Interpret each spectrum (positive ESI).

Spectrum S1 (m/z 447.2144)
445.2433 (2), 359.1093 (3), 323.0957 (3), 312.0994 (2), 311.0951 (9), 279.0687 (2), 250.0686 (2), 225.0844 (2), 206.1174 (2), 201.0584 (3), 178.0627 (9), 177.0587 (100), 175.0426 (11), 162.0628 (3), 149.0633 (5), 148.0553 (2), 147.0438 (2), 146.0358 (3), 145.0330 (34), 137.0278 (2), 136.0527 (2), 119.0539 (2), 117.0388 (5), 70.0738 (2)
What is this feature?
Formula: undetermined. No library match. Retention time: 2.9 min.

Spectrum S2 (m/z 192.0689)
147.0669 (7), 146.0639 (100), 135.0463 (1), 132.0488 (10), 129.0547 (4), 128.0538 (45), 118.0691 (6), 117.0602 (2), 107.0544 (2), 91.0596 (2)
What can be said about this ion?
[M+H]+ of C7H13NO3S; best candidate, uncertain: N-acetyl-dl-methionine, CSCCC(NC(C)=O)C(=O)O. Retention time: 3.0 min.
Peaks: 118.0691 C5H12NS+ (C2H2O3 lost) | 128.0538 C6H10NS+ (CH2O2 + H2O lost) | 132.0488 C5H10NOS+ (C2H4O2 lost) | 146.0639 C6H12NOS+ (CH2O2 lost)
Candidates for C7H13NO3S [M+H]+, with the chance of each: N-acetyl-dl-methionine, CSCCC(NC(C)=O)C(=O)O (0.52) | CC(=O)CNC(CCS)C(=O)O (0.05) | none of these (0.43)

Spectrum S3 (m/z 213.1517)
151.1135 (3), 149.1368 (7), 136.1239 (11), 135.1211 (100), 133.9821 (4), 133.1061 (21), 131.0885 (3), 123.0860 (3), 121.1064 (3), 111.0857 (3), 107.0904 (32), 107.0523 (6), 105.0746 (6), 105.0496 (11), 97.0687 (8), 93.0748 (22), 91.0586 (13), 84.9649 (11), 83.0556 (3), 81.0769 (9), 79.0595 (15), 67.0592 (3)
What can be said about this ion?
Ion formula probably C12H21O3+. This scan alone may not settle the call. Much of the strong signal is not assigned to this ion. Retention time: 3.3 min.

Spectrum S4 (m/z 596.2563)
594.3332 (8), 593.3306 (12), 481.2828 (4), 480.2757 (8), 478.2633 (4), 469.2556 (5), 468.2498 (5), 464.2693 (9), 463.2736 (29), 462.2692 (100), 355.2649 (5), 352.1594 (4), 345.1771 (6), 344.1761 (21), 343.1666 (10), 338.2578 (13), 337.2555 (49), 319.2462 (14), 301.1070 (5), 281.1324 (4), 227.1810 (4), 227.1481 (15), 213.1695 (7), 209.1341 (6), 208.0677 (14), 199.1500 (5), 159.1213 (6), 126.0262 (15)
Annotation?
Tentatively 3-Sulfocholyltaurine, CC(CCC(=O)NCCS(=O)(=O)O)C1CCC2C3C(O)CC4CC(OS(=O)(=O)O)CCC4(C)C3CC(O)C12C or a related isomer (C26H45NO10S2, [M+H]+). Retention time: 4.8 min.
Peaks: 159.1213 C9H19S+ | 199.1500 C15H19+ | 209.1341 C16H17+ | 213.1695 C13H25S+ | 227.1481 C13H23OS+ | 227.1810 C17H23+ | 281.1324 C22H17+ | 355.2649 C24H35O2+ | 468.2498 C21H42NO6S2+
Candidates for C26H45NO10S2 [M+H]+, with the chance of each: 3-Sulfocholyltaurine, CC(CCC(=O)NCCS(=O)(=O)O)C1CCC2C3C(O)CC4CC(OS(=O)(=O)O)CCC4(C)C3CC(O)C12C (0.42) | CC(CCC(=O)NCCS(=O)(=O)O)C1CCC2C3C(OS(=O)(=O)O)CC4CC(O)CCC4(C)C3CC(O)C12C (0.06) | none of these (0.52)

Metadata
Sample origin: Mus musculus
MS platform: impact
This injection: time: day 3 post-infection; infection phase: post; extract: 50% methanol; latitude and longitude as deposited: 32.84 N, 117.26 W; material: feces; health: Chagas disease (infected); method: LC-MS C18 positive ESI, maXis Impact; treatment: Trypanosoma cruzi infection (CL+Luc)
Keywords: Chagas, fecal, Trypanosoma cruzi
Repository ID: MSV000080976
